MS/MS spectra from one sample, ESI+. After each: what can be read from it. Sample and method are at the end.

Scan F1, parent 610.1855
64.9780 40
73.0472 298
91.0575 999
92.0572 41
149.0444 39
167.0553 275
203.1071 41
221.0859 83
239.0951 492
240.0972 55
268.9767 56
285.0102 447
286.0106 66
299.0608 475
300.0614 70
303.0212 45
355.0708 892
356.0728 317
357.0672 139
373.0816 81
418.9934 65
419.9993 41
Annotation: Reads as siloxane background ion. Confidence 0.95. RT = 3.9 min

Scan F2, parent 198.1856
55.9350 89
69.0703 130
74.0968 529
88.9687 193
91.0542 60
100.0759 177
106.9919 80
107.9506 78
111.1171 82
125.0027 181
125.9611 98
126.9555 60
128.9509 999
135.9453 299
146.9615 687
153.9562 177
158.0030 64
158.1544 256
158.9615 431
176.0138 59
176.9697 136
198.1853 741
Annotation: Ion C12H24NO+, likely [M+H]+ of C12H23NO; structure open. Much of the strong signal is not assigned to this ion. RT = 3.9 min

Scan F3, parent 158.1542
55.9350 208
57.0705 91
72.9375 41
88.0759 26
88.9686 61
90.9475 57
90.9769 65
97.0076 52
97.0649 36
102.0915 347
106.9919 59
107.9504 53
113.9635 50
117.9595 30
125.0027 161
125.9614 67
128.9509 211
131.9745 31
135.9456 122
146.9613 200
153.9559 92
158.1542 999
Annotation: Tentative composition C9H20NO+. RT = 3.9 min

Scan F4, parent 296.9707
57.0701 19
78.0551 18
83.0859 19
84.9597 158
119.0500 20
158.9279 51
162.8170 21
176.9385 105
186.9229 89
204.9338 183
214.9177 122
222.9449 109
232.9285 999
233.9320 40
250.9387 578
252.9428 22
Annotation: Reads as inorganic or metal-containing ion. Confidence 0.80. RT = 4.0 min

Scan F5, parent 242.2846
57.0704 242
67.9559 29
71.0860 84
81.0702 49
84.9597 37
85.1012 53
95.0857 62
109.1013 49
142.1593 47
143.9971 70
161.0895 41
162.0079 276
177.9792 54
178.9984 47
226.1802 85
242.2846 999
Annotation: Ion formula C16H36N+; adduct and structure open. RT = 4.0 min

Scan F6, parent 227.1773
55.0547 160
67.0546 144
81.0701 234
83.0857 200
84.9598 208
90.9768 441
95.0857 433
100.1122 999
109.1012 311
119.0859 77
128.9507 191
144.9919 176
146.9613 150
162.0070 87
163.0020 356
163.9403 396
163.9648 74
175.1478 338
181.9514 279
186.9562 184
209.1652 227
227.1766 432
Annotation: By mass alone: 119.0859 C9H11+, 109.1012 C8H13+, 100.1122 C6H14N+, 95.0857 C7H11+, 83.0857 C6H11+, 81.0701 C6H9+, 67.0546 C5H7+, 55.0547 C4H7+. RT = 4.0 min

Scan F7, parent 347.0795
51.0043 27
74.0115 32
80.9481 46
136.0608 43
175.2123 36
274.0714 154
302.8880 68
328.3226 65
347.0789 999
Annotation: Ion formula C13H16N4NaO4S+; adduct and structure open. This ion alone may not settle the call. RT = 4.0 min

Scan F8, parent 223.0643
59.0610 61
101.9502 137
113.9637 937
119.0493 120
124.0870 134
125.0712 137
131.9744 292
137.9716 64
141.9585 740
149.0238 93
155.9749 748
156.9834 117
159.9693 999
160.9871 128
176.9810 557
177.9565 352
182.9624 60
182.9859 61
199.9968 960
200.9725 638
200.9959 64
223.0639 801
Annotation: By mass alone: 59.0610 C2H7N2+. RT = 4.0 min

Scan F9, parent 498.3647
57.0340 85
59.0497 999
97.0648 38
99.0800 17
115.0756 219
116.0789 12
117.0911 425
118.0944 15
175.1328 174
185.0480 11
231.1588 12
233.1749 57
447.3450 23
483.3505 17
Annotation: Ion C24H52NO9+, likely [M+NH4]+ of C24H48O9; structure open. Class: Organooxygen compounds. Confidence 0.88. RT = 4.0 min.
Assigned peaks: 233.1749 = C12H25O4+; 175.1328 = C9H19O3+; 117.0911 = C6H13O2+; 115.0756 = C6H11O2+; 59.0497 = C3H7O+; 57.0340 = C3H5O+

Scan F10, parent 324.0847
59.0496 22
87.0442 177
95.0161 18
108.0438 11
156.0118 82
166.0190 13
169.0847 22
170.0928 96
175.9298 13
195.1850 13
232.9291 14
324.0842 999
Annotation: Tentative composition C16H15NNaO5+. This ion alone may not settle the call. RT = 4.0 min

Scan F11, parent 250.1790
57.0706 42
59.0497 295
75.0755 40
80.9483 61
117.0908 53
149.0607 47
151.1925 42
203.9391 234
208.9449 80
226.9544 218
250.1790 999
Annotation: Ion formula C13H25NNaO2+; adduct and structure open. This ion alone may not settle the call. RT = 4.0 min

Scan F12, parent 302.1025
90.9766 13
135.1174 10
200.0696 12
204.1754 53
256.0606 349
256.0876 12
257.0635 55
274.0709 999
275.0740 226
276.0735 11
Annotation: Tentative composition C16H16NO5+. Confidence 0.82. RT = 4.0 min.
Chance of each structure for C16H15NO5 [M+H]+: CCOC(=O)c1cn2c(cc1=O)-c1cc(O)c(O)cc1CC2, p=0.07; CCOC(=O)c1cn2c3c(cc(OC)cc3c1=O)C(=O)CC2, p=0.07; not listed, p=0.86
Assigned peaks: 274.0709 = C14H12NO5+ (C2H4 lost); 256.0606 = C14H10NO4+ (C2H6O lost)

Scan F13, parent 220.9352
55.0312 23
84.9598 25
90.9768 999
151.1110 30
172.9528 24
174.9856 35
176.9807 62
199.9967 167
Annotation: Reads as inorganic or metal-containing ion. Confidence 0.80. RT = 4.0 min

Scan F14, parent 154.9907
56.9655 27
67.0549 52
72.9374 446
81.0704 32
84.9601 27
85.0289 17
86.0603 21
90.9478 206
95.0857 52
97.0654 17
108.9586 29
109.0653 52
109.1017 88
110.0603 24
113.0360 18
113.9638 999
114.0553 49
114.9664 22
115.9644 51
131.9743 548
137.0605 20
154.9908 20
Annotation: Reads as inorganic or metal-containing ion. Confidence 0.80. RT = 4.1 min

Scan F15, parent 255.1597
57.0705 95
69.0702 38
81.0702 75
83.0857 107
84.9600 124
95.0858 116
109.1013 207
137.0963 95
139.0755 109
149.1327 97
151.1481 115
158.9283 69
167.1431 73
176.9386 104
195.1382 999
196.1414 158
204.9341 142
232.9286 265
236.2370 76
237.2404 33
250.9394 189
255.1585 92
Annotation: Ion C14H23O4+, likely [M+H]+ of C14H22O4; structure open. Confidence 0.88. RT = 4.1 min.
Assigned peaks: 255.1585 = C14H23O4+ precursor; 195.1382 = C12H19O2+ (C2H4O2 lost); 167.1431 = C11H19O+ (C3H4O3 lost); 151.1481 = C11H19+; 149.1327 = C11H17+; 139.0755 = C8H11O2+; 137.0963 = C9H13O+; 109.1013 = C8H13+; 95.0858 = C7H11+; 83.0857 = C6H11+; 81.0702 = C6H9+; 57.0705 = C4H9+

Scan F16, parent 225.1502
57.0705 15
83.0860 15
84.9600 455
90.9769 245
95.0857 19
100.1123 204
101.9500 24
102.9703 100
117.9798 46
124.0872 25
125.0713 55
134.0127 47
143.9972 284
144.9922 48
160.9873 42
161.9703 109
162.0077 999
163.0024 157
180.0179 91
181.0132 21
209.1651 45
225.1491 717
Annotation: Tentative composition C13H21O3+. The call may need more than this one scan. Much of the strong signal is not assigned to this ion. RT = 4.1 min

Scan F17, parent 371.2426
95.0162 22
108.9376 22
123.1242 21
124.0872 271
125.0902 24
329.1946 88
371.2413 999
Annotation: Ion formula C18H36NaO6+; adduct and structure open. This ion alone may not settle the call. RT = 4.1 min

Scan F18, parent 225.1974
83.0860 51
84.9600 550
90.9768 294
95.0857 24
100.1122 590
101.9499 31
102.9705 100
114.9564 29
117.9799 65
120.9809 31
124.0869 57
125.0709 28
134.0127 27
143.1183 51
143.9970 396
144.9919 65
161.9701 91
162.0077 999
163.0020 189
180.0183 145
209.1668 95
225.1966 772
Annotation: Ion formula C13H25N2O+; adduct and structure open. Much of the strong signal is not assigned to this ion. RT = 4.2 min

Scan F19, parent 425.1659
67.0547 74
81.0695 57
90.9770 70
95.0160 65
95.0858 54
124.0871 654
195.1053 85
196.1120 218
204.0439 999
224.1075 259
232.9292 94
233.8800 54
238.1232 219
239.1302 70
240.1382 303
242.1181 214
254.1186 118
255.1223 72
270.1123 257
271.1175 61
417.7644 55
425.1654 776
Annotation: By mass alone: 95.0858 C7H11+, 81.0695 C6H9+, 67.0547 C5H7+. Tentative formulas, best first: C18H25N4O8+, score 0.10. RT = 4.2 min

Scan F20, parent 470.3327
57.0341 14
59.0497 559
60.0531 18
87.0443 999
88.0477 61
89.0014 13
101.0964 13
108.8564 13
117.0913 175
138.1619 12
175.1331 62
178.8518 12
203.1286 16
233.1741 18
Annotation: Ion C22H48NO9+, likely [M+NH4]+ of C22H44O9; structure open. Confidence 0.80. RT = 4.2 min.
Assigned peaks: 175.1331 = C9H19O3+; 117.0913 = C6H13O2+; 87.0443 = C4H7O2+; 59.0497 = C3H7O+

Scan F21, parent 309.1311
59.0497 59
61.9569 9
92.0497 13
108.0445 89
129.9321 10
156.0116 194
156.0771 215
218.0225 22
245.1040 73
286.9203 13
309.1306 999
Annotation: By mass alone: 92.0497 C6H6N+, 59.0497 C3H7O+. RT = 4.2 min

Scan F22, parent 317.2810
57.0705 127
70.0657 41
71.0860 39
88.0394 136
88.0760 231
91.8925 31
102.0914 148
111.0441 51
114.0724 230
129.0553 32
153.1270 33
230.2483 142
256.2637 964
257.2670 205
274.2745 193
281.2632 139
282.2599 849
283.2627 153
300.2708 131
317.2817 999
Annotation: Tentative composition C17H37N2O3+. A better scan would help confirm this. Confidence 0.89. RT = 4.2 min.
Assigned peaks: 317.2817 = C17H37N2O3+ precursor; 274.2745 = C16H36NO2+ (HNCO lost); 256.2637 = C16H34NO+ (CH3NO2 lost); 230.2483 = C14H32NO+ (C3H5NO2 lost); 111.0441 = C6H7O2+; 102.0914 = C5H12NO+; 88.0760 = C4H10NO+; 88.0394 = C3H6NO2+; 71.0860 = C5H11+; 70.0657 = C4H8N+; 57.0705 = C4H9+

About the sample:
Instrument: Q Exactive
Preparation in this study: C18 reversed-phase UHPLC, Thermo Q Exactive, positive mode LC-MS/MS.
Study design: Metabolic profiling of a molecule named 94NPD1 related to kulomo, from the sea hare-like mollusc Philinopsis speciosa. The run set holds one sample together with blanks and a standard mix.
Sample metadata: method: C18 RP UHPLC, positive LC-MS/MS, Q Exactive; material: standard mix; run type: standard
Study: Kulomo-related molecule 94NPD1
Accession: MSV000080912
